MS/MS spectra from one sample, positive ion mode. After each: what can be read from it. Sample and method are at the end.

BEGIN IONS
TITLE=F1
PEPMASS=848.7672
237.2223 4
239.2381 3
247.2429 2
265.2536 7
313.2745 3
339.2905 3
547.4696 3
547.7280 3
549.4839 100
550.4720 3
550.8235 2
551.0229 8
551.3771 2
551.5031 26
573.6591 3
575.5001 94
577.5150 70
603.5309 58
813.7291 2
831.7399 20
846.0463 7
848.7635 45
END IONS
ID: Tentative composition C53H100NO6+. The selected precursor is its M+2 isotope peak. Elutes at 10.4 min.

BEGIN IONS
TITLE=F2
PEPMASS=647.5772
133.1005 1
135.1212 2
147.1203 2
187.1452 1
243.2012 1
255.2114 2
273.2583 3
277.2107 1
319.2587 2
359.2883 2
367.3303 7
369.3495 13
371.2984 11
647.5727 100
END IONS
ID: Likely the lipid CE 18:3 (C45H74O2, [M+H]+). Elutes at 10.6 min.
Assigned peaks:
  m/z 133.1005 C10H13+
  m/z 255.2114 C19H27+
  m/z 273.2583 C20H33+
  m/z 369.3495 C27H45+
  m/z 371.2984 C25H39O2+
  m/z 647.5727 C45H75O2+ precursor

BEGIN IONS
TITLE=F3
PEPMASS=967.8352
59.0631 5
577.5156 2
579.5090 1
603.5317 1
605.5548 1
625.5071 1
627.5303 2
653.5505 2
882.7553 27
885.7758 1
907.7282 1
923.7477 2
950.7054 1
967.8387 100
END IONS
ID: Tentative composition C61H111N2O6+. This ion alone may not settle the call. Elutes at 10.6 min.
Assigned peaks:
  m/z 627.5303 C36H71N2O6+
  m/z 882.7553 C56H100NO6+ (C5H11N lost)
  m/z 967.8387 C61H111N2O6+ precursor

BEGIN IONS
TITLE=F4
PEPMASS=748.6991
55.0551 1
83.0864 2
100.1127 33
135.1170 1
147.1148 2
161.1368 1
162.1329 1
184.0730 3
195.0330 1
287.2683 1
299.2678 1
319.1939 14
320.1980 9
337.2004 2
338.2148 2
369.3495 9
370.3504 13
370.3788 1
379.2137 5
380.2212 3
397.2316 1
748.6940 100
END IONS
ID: Tentative composition C51H90NO2+. Elutes at 10.8 min.
Assigned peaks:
  m/z 83.0864 C6H11+
  m/z 369.3495 C27H45+
  m/z 370.3504 C26H44N+
  m/z 748.6940 C51H90NO2+ precursor

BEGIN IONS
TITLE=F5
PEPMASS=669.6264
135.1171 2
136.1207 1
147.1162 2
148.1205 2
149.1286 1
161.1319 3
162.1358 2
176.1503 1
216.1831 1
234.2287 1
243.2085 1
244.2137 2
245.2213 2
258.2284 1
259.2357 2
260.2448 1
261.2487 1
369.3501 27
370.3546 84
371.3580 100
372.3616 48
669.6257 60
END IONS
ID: Tentative formulas, best first: C44H81N2O2+, score 0.63. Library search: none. Elutes at 10.8 min.

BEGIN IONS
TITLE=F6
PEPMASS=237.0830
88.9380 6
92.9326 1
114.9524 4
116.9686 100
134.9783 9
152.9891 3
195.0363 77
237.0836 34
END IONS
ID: Probably not a sample metabolite as such: calcium adduct ion, CaC8H21O3S+. Elutes at 11.1 min.

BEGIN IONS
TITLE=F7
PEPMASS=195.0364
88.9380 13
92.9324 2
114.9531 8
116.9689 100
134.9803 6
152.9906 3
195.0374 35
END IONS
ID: Reads as inorganic or metal-containing ion. Elutes at 11.1 min.

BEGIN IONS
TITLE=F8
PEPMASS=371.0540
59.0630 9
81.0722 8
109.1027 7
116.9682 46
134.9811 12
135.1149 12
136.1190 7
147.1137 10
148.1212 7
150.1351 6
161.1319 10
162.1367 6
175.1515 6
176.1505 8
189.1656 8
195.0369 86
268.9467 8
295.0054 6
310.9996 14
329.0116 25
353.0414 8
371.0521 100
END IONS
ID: Reads as metal adduct ion. A better scan would help confirm this. Elutes at 11.1 min.

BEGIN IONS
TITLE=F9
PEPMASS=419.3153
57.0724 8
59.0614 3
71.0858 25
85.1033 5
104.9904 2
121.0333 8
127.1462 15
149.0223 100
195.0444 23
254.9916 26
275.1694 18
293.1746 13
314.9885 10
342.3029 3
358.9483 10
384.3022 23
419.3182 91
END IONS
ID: Ion C26H43O4+, likely [M+H]+ of C26H42O4; structure open. Elutes at 11.2 min.

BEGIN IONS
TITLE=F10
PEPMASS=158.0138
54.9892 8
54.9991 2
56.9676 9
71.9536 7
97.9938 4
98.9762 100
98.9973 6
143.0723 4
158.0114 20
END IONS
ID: Reads as inorganic or metal-containing ion. Elutes at 11.3 min.

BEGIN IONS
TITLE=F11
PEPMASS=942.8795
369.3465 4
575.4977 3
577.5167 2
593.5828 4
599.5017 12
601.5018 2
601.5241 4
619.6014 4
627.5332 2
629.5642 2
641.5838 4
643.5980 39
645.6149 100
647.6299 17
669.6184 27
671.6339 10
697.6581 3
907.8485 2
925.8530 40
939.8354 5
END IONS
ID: Tentative composition C61H116NO5+. Elutes at 11.4 min.
Assigned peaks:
  m/z 619.6014 C41H79O3+
  m/z 641.5838 C43H77O3+
  m/z 645.6149 C43H81O3+
  m/z 647.6299 C43H83O3+
  m/z 669.6184 C45H81O3+
  m/z 671.6339 C45H83O3+
  m/z 925.8530 C61H113O5+ (NH3 lost)

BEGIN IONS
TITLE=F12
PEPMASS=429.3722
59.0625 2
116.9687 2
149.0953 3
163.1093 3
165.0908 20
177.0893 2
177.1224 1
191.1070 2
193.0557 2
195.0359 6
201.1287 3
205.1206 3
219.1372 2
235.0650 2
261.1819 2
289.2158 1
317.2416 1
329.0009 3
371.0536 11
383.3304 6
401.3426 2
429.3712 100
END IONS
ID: Ion C29H49O2+, likely [M+H]+ of C29H48O2; structure open. Class: Prenol lipids. Elutes at 11.4 min.
Assigned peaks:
  m/z 149.0953 C10H13O+
  m/z 165.0908 C10H13O2+
  m/z 191.1070 C12H15O2+
  m/z 201.1287 C14H17O+
  m/z 219.1372 C14H19O2+
  m/z 289.2158 C19H29O2+
  m/z 383.3304 C27H43O+ (C2H6O lost)
  m/z 401.3426 C27H45O2+ (C2H4 lost)
  m/z 429.3712 C29H49O2+ precursor
Structure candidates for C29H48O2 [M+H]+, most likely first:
  Cc1c(C)c2c(c(C)c1O)CCC(C)(C=CCC(C)CCCC(C)CCCC(C)C)O2, p=25%
  C=C(C)C(CCC(C)CCCC(C)C)CCC1(C)CCc2c(C)c(O)c(C)c(C)c2O1, p=3%
  other, p=72%

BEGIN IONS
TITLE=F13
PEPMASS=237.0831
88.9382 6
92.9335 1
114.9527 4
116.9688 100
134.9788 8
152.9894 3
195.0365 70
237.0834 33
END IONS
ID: Probably not a sample metabolite as such: calcium adduct ion, CaC8H21O3S+. Elutes at 11.5 min.

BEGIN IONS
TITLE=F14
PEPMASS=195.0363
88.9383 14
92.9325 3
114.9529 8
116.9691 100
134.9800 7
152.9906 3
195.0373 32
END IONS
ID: Reads as inorganic or metal-containing ion. Elutes at 11.5 min.

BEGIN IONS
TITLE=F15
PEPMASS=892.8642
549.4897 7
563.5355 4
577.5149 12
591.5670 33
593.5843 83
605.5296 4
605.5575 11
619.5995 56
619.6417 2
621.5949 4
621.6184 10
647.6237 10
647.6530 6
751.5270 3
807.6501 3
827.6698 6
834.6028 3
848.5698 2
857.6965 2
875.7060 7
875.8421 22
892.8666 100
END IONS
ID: Tentative composition C57H114NO5+. Elutes at 11.5 min.
Assigned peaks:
  m/z 593.5843 C39H77O3+
  m/z 619.5995 C41H79O3+
  m/z 621.6184 C41H81O3+
  m/z 875.8421 C57H111O5+ (NH3 lost)
  m/z 892.8666 C57H114NO5+ precursor

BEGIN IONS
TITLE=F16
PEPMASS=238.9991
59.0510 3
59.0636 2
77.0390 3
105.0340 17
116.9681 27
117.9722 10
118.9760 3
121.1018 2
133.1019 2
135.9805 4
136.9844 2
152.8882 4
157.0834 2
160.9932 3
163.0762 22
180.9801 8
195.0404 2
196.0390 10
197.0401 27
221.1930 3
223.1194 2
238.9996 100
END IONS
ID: No formula scored well. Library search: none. Elutes at 11.6 min.

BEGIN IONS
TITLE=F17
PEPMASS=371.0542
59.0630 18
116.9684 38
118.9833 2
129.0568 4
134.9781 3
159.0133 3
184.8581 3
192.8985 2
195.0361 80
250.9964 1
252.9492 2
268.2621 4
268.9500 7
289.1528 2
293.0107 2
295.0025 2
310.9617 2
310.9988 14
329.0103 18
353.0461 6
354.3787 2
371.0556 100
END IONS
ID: Reads as metal adduct ion. A better scan would help confirm this. Elutes at 11.7 min.

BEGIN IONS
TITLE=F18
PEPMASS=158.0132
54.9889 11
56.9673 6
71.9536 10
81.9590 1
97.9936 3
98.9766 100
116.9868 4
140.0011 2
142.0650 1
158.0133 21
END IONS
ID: Reads as inorganic or metal-containing ion. Elutes at 11.8 min.

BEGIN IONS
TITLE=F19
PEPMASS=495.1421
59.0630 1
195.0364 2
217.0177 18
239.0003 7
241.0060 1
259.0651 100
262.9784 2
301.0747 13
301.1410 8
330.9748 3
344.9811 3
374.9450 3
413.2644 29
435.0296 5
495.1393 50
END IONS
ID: Tentative formulas, best first: C22H27N2O9S+, score 0.08. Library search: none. Elutes at 12.2 min.

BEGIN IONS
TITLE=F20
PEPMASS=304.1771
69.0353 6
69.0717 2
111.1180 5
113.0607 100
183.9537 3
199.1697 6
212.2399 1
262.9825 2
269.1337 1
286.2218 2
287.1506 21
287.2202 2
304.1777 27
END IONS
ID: Tentative composition C14H26NO6+. Elutes at 12.3 min.
Assigned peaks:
  m/z 111.1180 C8H15+
  m/z 113.0607 C6H9O2+
  m/z 199.1697 C12H23O2+
  m/z 287.1506 C14H23O6+ (NH3 lost)
  m/z 304.1777 C14H26NO6+ precursor

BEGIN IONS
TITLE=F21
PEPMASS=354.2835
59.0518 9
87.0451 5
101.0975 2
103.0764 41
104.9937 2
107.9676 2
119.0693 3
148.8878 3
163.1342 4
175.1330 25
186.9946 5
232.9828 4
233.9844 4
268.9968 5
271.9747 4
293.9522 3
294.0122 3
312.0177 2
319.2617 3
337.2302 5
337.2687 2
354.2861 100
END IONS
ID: Small ions: 119.0693 C5H11O3+, 103.0764 C5H11O2+, 101.0975 C6H13O+, 87.0451 C4H7O2+. No formula scored well. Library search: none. Elutes at 12.4 min.

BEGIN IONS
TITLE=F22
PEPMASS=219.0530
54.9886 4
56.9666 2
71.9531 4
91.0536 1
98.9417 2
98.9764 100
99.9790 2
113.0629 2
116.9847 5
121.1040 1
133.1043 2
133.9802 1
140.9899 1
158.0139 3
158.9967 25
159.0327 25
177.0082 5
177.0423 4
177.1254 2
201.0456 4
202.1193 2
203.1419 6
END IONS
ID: Reads as metal adduct ion. Elutes at 12.6 min.

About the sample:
Organism: Homo sapiens
Material: fasted plasma
Clinical group: bipolar disorder (type I)
Method: positive mode QTOF
Project: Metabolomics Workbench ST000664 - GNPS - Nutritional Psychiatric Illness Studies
